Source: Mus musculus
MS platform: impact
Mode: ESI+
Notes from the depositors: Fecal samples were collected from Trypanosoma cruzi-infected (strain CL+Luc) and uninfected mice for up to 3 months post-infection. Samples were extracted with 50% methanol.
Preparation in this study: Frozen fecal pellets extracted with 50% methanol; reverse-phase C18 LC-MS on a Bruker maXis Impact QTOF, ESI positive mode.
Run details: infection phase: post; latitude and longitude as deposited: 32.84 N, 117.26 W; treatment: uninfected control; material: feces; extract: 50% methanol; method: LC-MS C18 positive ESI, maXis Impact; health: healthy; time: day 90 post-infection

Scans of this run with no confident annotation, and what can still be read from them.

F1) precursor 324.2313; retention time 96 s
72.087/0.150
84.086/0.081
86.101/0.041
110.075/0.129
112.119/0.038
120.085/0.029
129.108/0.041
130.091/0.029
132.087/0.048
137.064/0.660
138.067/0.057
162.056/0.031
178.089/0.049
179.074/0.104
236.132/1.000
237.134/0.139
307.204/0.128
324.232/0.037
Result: Likely formula C17H29N3O3 ([M+H]+, ion C17H30N3O3+).

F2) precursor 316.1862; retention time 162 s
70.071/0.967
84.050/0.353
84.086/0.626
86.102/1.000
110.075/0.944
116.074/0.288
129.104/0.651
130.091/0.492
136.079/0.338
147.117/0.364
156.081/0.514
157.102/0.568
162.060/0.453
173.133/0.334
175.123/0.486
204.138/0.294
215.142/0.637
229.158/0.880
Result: Likely formula C14H25N3O5 ([M+H]+, ion C14H26N3O5+). Some main peaks are unassigned, so the spectrum may be mixed.

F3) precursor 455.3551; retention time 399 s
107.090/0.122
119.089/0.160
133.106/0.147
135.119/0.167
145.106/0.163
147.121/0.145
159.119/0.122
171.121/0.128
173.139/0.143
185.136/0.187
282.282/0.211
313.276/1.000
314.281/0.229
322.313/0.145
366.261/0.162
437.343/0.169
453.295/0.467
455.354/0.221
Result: Composition C30H47O3+; not identified further.

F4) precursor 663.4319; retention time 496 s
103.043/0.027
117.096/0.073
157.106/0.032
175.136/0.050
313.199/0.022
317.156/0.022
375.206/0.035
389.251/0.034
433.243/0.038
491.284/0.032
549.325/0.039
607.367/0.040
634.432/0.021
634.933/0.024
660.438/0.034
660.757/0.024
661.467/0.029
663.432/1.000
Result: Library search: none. No formula scored well. Mass differences fit C4H8 to 607.367.

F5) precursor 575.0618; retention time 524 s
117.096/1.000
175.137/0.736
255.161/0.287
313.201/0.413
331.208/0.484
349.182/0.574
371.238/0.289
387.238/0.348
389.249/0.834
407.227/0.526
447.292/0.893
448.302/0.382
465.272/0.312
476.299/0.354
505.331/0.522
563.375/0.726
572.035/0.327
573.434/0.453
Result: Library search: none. No formula scored well.

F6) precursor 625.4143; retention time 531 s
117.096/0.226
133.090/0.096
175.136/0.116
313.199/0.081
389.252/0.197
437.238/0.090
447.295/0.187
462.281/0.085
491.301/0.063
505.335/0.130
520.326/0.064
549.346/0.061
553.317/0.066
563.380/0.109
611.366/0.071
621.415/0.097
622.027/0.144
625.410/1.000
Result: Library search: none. No formula scored well.

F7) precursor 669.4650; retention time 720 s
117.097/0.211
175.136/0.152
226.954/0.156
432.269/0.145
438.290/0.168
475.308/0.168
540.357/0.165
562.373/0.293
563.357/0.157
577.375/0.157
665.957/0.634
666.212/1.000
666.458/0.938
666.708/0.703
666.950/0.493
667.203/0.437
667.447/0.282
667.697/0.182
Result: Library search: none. No formula scored well.
